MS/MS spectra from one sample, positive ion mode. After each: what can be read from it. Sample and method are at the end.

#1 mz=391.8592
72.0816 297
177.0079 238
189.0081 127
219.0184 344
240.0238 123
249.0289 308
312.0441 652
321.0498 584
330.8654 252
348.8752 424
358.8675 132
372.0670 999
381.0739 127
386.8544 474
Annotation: Fragments with one fitting formula: 72.0816 C4H10N+. Retention 37 s.

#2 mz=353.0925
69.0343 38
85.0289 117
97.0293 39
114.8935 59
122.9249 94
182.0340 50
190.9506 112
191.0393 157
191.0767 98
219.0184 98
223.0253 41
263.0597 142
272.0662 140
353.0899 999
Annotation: Precursor loses C6H10O5 to 191.0393. Fragments with one fitting formula: 97.0293 C5H5O2+, 85.0289 C4H5O2+, 69.0343 C4H5O+. Retention 38 s.

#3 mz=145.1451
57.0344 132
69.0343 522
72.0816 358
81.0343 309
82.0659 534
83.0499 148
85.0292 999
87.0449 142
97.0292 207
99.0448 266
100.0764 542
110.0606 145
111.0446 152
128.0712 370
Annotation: Best ion formula, uncertain: C6H17N4+. This spectrum alone may not be enough to confirm it. Much of the strong signal is not assigned to this ion. Retention 40 s.

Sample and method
Species: Cyrtopodium glutiniferum
Instrument: Q Exactive Plus
Preparation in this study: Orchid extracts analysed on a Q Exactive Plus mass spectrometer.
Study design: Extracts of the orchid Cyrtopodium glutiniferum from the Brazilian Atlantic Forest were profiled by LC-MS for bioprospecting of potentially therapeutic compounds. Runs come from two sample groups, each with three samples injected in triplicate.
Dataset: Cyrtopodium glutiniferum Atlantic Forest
